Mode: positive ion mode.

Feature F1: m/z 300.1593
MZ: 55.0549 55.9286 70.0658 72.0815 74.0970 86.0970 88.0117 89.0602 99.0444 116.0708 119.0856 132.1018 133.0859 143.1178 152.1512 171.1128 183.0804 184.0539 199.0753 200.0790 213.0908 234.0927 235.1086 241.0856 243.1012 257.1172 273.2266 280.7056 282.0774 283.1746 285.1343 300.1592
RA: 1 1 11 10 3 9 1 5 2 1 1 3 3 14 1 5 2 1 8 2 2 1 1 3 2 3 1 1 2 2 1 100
annotation: [C4H7+] - [C4H8N+] [C4H10N+] [C4H12N+] [C5H12N+] - - [C5H7O2+] [C5H10NO2+ (C13H12O lost)] [C9H11+ (C9H11NO3 lost)] [C6H14NO2+ (C12H8O lost)] - - - - [C13H11O+ (C5H11NO2 lost)] - [C13H11O2+ (C5H11NO lost)] - [C14H13O2+ (C4H9NO lost)] [C16H12NO+ (C2H10O2 lost)] - [C15H13O3+ (C3H9N lost)] [C15H15O3+ (C3H7N lost)] [C16H17O3+ (C2H5N lost)] - - - - - [C18H22NO3+ precursor]
Result: Tentative composition C18H22NO3+. The call may need more than this one scan. Confidence 0.78. RT 2.1 min.

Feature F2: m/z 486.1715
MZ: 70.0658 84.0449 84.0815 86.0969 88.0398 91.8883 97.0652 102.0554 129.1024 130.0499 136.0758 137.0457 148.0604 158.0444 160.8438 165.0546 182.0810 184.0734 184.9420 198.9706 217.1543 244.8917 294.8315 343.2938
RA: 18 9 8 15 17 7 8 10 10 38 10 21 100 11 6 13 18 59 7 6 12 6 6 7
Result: Low-mass fragments fit 148.0604 C5H10NO4+, 137.0457 C5H5N4O+, 136.0758 C8H10NO+, 130.0499 C5H8NO3+, 129.1024 C6H13N2O+, 102.0554 C4H8NO2+, 97.0652 C6H9O+, 88.0398 C3H6NO2+, 86.0969 C5H12N+, 84.0449 C4H6NO+. RT 0.4 min.

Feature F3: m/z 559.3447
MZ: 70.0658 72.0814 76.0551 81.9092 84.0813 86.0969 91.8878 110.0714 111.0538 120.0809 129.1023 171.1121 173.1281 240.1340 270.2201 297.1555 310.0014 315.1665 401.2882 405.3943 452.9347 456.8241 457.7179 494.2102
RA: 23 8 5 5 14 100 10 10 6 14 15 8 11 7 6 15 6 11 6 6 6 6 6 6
annotation: [C4H8N+] [C4H10N+] - - [C5H10N+] [C5H12N+] - [C5H8N3+] - [C8H10N+] [C6H13N2O+] - [C8H17N2O2+] [C11H18N3O3+] - - - [C13H23N4O5+] [C18H37N6O4+ (C7H10O4 lost)] - - - - -
Result: C25H47N6O8+; most likely C25H46N6O8 as [M+H]+. No structure assigned. A better scan would help confirm this. Confidence 0.85. RT 2.8 min.

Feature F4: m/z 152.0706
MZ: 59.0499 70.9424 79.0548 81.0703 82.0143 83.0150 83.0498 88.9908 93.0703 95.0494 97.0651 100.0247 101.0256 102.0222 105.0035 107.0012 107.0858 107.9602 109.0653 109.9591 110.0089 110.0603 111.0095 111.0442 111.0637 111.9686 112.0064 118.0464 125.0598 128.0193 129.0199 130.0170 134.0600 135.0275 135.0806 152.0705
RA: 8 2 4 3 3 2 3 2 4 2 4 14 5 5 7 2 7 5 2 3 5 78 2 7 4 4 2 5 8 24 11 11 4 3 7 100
annotation: [C3H7O+ (C5H3NO lost)] - [C6H7+ (C2H3NO2 lost)] - - - - - [C7H9+ (CHNO2 lost)] - [C6H9O+ (C2HNO lost)] - - - - - - - - - - [C6H8NO+ (C2H2O lost)] - [C6H7O2+ (C2H3N lost)] - - - - [C7H9O2+ (HCN lost)] - - - [C8H8NO+ (H2O lost)] - - [C8H10NO2+ precursor]
Result: [M+H]+ of C8H9NO2, probably Acetaminophen, CC(=O)Nc1ccc(O)cc1. Confidence 0.90. RT 0.9 min.
Candidates for C8H9NO2 [M+H]+, with the chance of each: Acetaminophen, CC(=O)Nc1ccc(O)cc1: 0.90 | other: 0.10

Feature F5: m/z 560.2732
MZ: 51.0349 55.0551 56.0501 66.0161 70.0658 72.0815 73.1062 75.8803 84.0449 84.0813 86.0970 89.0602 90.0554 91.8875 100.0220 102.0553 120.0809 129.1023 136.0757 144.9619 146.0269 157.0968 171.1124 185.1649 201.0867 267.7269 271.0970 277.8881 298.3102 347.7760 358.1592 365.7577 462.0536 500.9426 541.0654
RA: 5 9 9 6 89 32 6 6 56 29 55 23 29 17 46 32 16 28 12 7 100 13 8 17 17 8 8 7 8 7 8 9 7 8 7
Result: Low-mass fragments fit 136.0757 C8H10NO+, 129.1023 C6H13N2O+, 120.0809 C8H10N+, 102.0553 C4H8NO2+, 90.0554 C3H8NO2+, 89.0602 C4H9O2+, 86.0970 C5H12N+, 84.0813 C5H10N+, 84.0449 C4H6NO+. Commonly read as 120.0809 (phenylalanine immonium), 89.0602 (polyethylene glycol unit), 86.0970 (leucine or isoleucine immonium), though other structures fit. RT 2.5 min.

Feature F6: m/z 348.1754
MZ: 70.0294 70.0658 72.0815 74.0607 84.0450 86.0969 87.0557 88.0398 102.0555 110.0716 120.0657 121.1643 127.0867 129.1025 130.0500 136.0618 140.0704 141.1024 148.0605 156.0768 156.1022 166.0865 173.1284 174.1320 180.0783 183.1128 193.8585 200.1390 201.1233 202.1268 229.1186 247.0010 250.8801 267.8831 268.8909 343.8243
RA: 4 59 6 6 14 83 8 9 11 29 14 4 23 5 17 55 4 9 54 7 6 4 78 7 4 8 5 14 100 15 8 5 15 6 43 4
annotation: [C3H4NO+] [C4H8N+] [C4H10N+] [C3H8NO+] [C4H6NO+] [C5H12N+] [C3H7N2O+] [C3H6NO2+] [C4H8NO2+] [C5H8N3+] [C4H10NO3+] - [C6H11N2O+] [C6H13N2O+] [C5H8NO3+] - [C7H10NO2+] [C7H13N2O+] [C5H10NO4+] [C6H10N3O2+ (C8H16O5 lost)] [C8H14NO2+ (C6H12N2O5 lost)] [C9H12NO2+ (C5H14N2O5 lost)] [C8H17N2O2+ (C6H9NO5 lost)] - - [C9H15N2O2+ (C5H11NO5 lost)] - [C9H18N3O2+ (C5H8O5 lost)] [C9H17N2O3+ (C5H9NO4 lost)] - [C10H17N2O4+ (C4H9NO3 lost)] - - - - -
Result: [M+H]+ of C14H25N3O7; a weak lead is Ser-Glu-Ile, CCC(C)C(NC(=O)C(CCC(=O)O)NC(=O)C(N)CO)C(=O)O or something close to it. A better scan would help confirm this. Confidence 0.50. RT 0.5 min.
Candidates for C14H25N3O7 [M+H]+, with the chance of each: Ser-Glu-Ile, CCC(C)C(NC(=O)C(CCC(=O)O)NC(=O)C(N)CO)C(=O)O: 0.12 | other: 0.88

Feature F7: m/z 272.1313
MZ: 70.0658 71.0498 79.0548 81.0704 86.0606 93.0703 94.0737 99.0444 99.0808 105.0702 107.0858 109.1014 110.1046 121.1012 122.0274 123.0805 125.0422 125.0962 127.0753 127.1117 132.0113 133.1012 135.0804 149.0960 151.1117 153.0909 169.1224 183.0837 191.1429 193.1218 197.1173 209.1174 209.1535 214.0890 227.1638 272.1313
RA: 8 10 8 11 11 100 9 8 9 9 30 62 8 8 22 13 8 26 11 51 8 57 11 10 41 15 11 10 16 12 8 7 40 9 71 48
annotation: [C4H8N+] [C4H7O+] [C6H7+ (C7H15NO3S lost)] [C6H9+ (C7H13NO3S lost)] [C4H8NO+ (C9H14O2S lost)] [C7H9+ (C6H13NO3S lost)] - [C5H7O2+ (C8H15NOS lost)] [C6H11O+ (C7H11NO2S lost)] [C8H9+ (C5H13NO3S lost)] [C8H11+ (C5H11NO3S lost)] [C8H13+ (C5H9NO3S lost)] - [C9H13+ (C4H9NO3S lost)] [C3H8NO2S+ (C10H14O lost)] [C8H11O+ (C5H11NO2S lost)] [C7H9S+ (C6H13NO3 lost)] [C8H13O+ (C5H9NO2S lost)] [C7H11O2+ (C6H11NOS lost)] [C8H15O+ (C5H7NO2S lost)] [C4H6NO2S+ (C9H16O lost)] [C10H13+ (C3H9NO3S lost)] [C9H11O+ (C4H11NO2S lost)] [C10H13O+ (C3H9NO2S lost)] [C10H15O+ (C3H7NO2S lost)] [C9H13O2+ (C4H9NOS lost)] [C10H17O2+ (C3H5NOS lost)] [C10H15OS+ (C3H7NO2 lost)] [C13H19O+ (H3NO2S lost)] [C12H17O2+ (CH5NOS lost)] [C11H17O3+ (C2H5NS lost)] [C12H17O3+ (CH5NS lost)] [C13H21O2+ (HNOS lost)] - - [C13H22NO3S+ precursor]
Result: C13H22NO3S+; most likely C13H21NO3S as [M+H]+. No structure assigned. Confidence 0.73. RT 2.8 min.

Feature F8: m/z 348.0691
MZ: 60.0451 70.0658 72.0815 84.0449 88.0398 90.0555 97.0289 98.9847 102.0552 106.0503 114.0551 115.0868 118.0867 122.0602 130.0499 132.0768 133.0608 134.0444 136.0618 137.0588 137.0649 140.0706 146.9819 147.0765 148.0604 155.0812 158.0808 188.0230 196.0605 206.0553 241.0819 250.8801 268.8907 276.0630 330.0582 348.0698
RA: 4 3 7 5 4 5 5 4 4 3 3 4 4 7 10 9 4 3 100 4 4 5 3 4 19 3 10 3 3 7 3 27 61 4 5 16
annotation: - - [C4H10N+] [C4H6NO+] [C3H6NO2+] [C3H8NO2+] [C5H5O2+] - [C4H8NO2+] - - - [C5H12NO2+] - [C5H8NO3+] [C4H10N3O2+] [C4H9N2O3+] - [C5H6N5+] - - - - - [C5H10NO4+] - - - - - - - - - - [C10H15N5O7P+ precursor]
Result: [M+H]+ of C10H14N5O7P; a weak lead is 3'-AMP, Nc1ncnc2c1ncn2C1OC(CO)C(OP(=O)(O)O)C1O or something close to it. A better scan would help confirm this. Confidence 0.51. RT 0.3 min.
Candidates for C10H14N5O7P [M+H]+, with the chance of each: 2'-Adenylic acid, Nc1ncnc2c1ncn2C1OC(CO)C(O)C1OP(=O)(O)O: 0.25 | 3'-AMP, Nc1ncnc2c1ncn2C1OC(CO)C(OP(=O)(O)O)C1O: 0.09 | other: 0.66

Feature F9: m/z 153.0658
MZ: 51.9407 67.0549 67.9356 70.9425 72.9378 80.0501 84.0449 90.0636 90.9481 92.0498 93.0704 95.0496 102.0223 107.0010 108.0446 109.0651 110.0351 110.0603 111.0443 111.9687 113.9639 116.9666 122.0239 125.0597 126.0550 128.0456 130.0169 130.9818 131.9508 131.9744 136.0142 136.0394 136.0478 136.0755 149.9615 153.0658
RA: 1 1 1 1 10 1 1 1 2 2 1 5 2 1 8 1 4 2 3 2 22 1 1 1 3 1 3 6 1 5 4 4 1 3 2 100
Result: C7H9N2O2+; most likely C7H8N2O2 as [M+H]+. No structure assigned. RT 0.4 min.

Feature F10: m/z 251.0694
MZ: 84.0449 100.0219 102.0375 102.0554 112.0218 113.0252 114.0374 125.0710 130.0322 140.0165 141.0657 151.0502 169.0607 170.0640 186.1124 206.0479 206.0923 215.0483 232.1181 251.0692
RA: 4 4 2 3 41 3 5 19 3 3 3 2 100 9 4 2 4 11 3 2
annotation: - [C4H6NS+ (C4H9NO5 lost)] - - [C5H6NS+ (C3H9NO5 lost)] - [C5H8NS+ (C3H7NO5 lost)] [C6H9N2O+ (C2H6O4S lost)] - - - - [C7H9N2O3+ (CH6O2S lost)] - - - - [C8H11N2O3S+ (2 H2O lost)] - [C8H15N2O5S+ precursor]
Result: C8H15N2O5S+; most likely C8H14N2O5S as [M+H]+. No structure assigned. A better scan would help confirm this. Confidence 0.87. RT 0.3 min.

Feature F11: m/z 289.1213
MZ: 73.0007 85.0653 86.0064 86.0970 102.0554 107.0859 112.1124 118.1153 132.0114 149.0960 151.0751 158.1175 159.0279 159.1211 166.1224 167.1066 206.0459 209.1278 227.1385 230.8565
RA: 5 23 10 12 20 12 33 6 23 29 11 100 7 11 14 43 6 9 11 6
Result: Formula candidates: C12H21N2O4S+, score 0.62. Top candidate: [M+H]+ of C12H20N2O4S. Under C12H21N2O4S+: peaks explained: 167.1066 C10H15O2+, 166.1224 C10H16NO+, 158.1175 C8H16NO2+, 151.0751 C9H11O2+, 149.0960 C10H13O+, 132.0114 C4H6NO2S+, 112.1124 C7H14N+, 107.0859 C8H11+, 102.0554 C4H8NO2+, 86.0970 C5H12N+, 86.0064 C3H4NS+, 85.0653 C5H9O+. RT 1.5 min.

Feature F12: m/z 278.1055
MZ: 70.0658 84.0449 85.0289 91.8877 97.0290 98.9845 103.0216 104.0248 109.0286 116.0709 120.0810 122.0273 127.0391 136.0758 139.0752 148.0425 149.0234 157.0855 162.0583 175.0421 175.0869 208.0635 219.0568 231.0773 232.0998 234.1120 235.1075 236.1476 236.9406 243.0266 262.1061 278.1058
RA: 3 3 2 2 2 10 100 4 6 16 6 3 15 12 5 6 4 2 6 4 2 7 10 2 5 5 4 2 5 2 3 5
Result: Formula candidates: C11H20NO5S+, score 0.60. Top candidate: [M+H]+ of C11H19NO5S. Under C11H20NO5S+: assigned ions: 232.0998 C10H18NO3S+, 208.0635 C7H14NO4S+, 175.0421 C7H11O3S+, 162.0583 C6H12NO2S+, 148.0425 C5H10NO2S+, 139.0752 C8H11O2+, 136.0758 C8H10NO+, 127.0391 C6H7O3+, 120.0810 C8H10N+, 116.0709 C5H10NO2+, 109.0286 C6H5O2+, 103.0216 C4H7OS+. RT 0.7 min.

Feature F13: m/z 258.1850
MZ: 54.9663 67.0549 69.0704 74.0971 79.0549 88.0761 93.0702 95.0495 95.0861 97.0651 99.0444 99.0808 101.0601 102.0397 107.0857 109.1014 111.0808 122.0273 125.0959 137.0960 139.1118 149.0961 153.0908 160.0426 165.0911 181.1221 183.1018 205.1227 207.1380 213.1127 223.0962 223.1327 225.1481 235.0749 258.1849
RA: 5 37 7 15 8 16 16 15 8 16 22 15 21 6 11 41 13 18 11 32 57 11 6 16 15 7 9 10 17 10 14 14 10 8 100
annotation: - [C5H7+ (C12H17NO lost)] [C5H9+ (C12H15NO lost)] [C4H12N+ (C13H12O lost)] [C6H7+ (C11H17NO lost)] [C4H10NO+ (C13H14 lost)] [C7H9+ (C10H15NO lost)] [C6H7O+ (C11H17N lost)] [C7H11+ (C10H13NO lost)] [C6H9O+ (C11H15N lost)] - [C6H11O+ (C11H13N lost)] - - [C8H11+ (C9H13NO lost)] [C8H13+ (C9H11NO lost)] [C7H11O+ (C10H13N lost)] - [C8H13O+ (C9H11N lost)] [C9H13O+ (C8H11N lost)] [C9H15O+ (C8H9N lost)] [C10H13O+ (C7H11N lost)] - - - - - - - - - - - - [C17H24NO+ precursor]
Result: C17H24NO+; most likely C17H23NO as [M+H]+. No structure assigned. Confidence 0.76. RT 2.7 min.

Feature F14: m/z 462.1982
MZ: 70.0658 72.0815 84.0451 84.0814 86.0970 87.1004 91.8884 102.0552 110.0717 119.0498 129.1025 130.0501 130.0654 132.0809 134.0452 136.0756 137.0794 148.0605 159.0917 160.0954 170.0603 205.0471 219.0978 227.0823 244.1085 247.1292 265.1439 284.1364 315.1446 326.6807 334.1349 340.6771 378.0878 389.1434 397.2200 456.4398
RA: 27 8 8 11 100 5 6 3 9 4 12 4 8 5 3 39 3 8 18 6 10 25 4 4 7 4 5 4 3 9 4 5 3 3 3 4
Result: Formula candidates: C21H28N5O7+, score 0.15. Low-mass fragments fit 159.0917 C10H11N2+, 148.0605 C5H10NO4+, 136.0756 C8H10NO+, 132.0809 C9H10N+, 130.0654 C9H8N+, 129.1025 C6H13N2O+, 110.0717 C5H8N3+, 86.0970 C5H12N+. Commonly read as 159.0917 (tryptophan immonium), 136.0756 (tyrosine immonium), 86.0970 (leucine or isoleucine immonium), though other structures fit. RT 2.1 min.

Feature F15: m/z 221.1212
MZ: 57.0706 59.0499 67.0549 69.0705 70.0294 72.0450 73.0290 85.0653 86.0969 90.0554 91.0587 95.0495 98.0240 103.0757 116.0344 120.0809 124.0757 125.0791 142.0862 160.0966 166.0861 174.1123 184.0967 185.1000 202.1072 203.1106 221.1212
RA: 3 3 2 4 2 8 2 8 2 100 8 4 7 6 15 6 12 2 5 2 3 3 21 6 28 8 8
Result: [M+H]+ of C9H17NO5, probably pantothenic acid, CC(C)(CO)C(O)C(=O)NCCC(=O)O. What was isolated is the M+1 isotope of that ion. Confidence 0.81. RT 0.6 min.

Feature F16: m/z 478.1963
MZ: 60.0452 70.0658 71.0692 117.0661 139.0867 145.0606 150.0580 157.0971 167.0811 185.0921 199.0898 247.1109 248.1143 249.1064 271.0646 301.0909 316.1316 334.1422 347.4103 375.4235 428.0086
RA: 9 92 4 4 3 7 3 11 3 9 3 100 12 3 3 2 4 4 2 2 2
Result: Low-mass fragments fit 157.0971 C7H13N2O2+, 145.0606 C5H9N2O3+. RT 0.7 min.

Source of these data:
Organism: Homo sapiens
Acquired on: Q Exactive
Study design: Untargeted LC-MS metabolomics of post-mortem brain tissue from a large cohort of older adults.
Material: brain tissue
Dataset: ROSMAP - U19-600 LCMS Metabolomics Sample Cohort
Tags: brain
